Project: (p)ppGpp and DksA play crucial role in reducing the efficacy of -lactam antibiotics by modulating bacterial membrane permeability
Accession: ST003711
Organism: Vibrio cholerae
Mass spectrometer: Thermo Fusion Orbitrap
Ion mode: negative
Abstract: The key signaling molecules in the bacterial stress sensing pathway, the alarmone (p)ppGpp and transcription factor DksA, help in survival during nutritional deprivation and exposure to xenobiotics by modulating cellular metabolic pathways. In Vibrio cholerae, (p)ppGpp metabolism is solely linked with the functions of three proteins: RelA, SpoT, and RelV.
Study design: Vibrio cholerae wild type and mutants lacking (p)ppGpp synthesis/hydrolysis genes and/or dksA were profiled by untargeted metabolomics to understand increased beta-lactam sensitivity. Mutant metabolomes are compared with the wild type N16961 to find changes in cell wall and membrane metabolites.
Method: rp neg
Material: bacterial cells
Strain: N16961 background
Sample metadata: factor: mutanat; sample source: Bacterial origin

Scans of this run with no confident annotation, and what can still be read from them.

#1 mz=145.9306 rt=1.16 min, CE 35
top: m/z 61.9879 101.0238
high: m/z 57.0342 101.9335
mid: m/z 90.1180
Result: Likely inorganic or metal-containing ion. A better scan would help confirm this. Estimated probability 0.78.

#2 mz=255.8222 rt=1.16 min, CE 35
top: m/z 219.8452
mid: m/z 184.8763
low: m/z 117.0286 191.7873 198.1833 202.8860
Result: Likely inorganic or metal-containing ion. Estimated probability 0.80.

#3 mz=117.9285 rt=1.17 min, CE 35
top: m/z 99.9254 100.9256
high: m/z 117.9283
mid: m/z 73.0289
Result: Likely inorganic or metal-containing ion. Estimated probability 0.80.

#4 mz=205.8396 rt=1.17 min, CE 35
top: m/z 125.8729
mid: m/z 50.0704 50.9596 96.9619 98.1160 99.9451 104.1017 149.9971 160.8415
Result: Likely inorganic or metal-containing ion. Estimated probability 0.80.

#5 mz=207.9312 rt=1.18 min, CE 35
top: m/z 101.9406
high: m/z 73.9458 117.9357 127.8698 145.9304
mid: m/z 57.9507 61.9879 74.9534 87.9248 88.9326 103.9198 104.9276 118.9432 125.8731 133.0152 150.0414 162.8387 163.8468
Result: Likely inorganic or metal-containing ion. Estimated probability 0.80.

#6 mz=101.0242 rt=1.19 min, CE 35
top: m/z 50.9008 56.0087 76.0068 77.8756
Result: Tentative composition C4H5O3-. Possibly formed in the source. Some main peaks are unassigned, so the spectrum may be mixed.

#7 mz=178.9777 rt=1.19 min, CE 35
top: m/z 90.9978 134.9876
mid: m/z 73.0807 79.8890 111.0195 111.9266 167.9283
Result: Losses from the precursor: CO2 to 134.9876. No formula scored well. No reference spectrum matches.

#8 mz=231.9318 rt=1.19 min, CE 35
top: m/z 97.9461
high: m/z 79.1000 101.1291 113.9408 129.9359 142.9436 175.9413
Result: Likely inorganic or metal-containing ion. Estimated probability 0.80.

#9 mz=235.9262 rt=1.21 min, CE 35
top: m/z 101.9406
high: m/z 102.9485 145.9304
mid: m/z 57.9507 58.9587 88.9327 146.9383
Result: Likely inorganic or metal-containing ion. Estimated probability 0.80.

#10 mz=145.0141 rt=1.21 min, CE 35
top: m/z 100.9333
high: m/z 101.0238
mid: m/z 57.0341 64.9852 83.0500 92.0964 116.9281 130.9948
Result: C5H5O5-; most likely C5H6O5 as [M-H]-. No structure assigned. Some main peaks are unassigned, so the spectrum may be mixed.

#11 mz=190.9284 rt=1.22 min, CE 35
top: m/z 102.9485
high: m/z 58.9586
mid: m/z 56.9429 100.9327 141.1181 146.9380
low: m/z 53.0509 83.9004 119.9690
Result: Likely inorganic or metal-containing ion. Estimated probability 0.80.

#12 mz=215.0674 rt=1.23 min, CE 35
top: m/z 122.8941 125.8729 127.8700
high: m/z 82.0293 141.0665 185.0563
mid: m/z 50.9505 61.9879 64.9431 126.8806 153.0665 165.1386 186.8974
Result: The ion is C8H11N2O5-. Some main peaks are unassigned, so the spectrum may be mixed.

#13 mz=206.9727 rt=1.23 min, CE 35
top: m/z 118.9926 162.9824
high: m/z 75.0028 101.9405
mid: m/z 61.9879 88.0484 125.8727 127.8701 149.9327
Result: Likely inorganic or metal-containing ion. Estimated probability 0.80.

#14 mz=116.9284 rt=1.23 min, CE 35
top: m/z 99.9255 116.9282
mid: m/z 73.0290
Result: Likely inorganic or metal-containing ion. Estimated probability 0.65.

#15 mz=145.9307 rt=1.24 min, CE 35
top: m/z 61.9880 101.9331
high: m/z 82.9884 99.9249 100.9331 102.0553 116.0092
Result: Likely inorganic or metal-containing ion. A better scan would help confirm this. Estimated probability 0.78.

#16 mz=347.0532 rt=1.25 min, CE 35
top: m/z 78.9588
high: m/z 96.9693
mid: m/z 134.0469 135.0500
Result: Likely inorganic or metal-containing ion. Estimated probability 0.80. The spectrum may be mixed.

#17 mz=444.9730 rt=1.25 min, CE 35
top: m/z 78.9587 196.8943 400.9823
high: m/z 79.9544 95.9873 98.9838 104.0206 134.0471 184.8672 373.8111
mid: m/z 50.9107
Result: Likely inorganic or metal-containing ion. Estimated probability 0.65.

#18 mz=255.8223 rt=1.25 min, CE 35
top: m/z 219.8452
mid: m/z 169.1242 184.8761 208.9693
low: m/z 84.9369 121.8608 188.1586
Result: Likely inorganic or metal-containing ion. Estimated probability 0.65.

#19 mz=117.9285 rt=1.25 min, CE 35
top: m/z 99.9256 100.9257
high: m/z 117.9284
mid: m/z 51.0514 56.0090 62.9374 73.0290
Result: Likely inorganic or metal-containing ion. Estimated probability 0.80.

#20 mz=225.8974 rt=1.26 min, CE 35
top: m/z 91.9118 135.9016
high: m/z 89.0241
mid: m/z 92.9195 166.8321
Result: Likely inorganic or metal-containing ion. Estimated probability 0.80.

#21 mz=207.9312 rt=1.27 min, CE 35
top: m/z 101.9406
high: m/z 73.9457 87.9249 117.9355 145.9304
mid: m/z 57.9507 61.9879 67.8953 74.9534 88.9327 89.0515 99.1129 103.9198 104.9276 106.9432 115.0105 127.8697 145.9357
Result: Likely inorganic or metal-containing ion. Estimated probability 0.80.

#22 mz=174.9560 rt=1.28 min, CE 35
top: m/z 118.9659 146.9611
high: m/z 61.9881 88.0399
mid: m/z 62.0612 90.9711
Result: Likely inorganic or metal-containing ion. Estimated probability 0.80.

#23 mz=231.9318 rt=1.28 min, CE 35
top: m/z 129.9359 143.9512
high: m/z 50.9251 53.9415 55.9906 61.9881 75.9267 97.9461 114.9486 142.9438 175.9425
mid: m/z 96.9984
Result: Likely inorganic or metal-containing ion. Estimated probability 0.65.

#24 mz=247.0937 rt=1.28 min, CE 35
top: m/z 141.0667 [C6H9N2O2- (C3H6O4 lost)] 185.0565 [C7H9N2O4- (C2H6O2 lost)]
high: m/z 74.0244 [C2H4NO2- (C7H11NO4 lost)]
mid: m/z 59.9645 62.9201 69.0470 85.0404 [C3H5N2O- (C6H10O5 lost)] 113.0713 [C5H9N2O- (C4H6O5 lost)] 182.8643
Result: Tentatively Glu-Thr, CC(O)C(NC(=O)C(N)CCC(=O)O)C(=O)O or a related isomer (C9H16N2O6, [M-H]-). Estimated probability 0.57.
Chance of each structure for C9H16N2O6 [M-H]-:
  Glu-Thr, CC(O)C(NC(=O)C(N)CCC(=O)O)C(=O)O, p=0.57
  gamma-glutamylthreonine, CC(O)C(NC(=O)CCC(N)C(=O)O)C(=O)O, p=0.07
  other, p=0.36

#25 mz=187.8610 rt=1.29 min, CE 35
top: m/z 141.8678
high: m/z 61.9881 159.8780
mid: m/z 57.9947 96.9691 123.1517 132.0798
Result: Likely inorganic or metal-containing ion. Estimated probability 0.80.
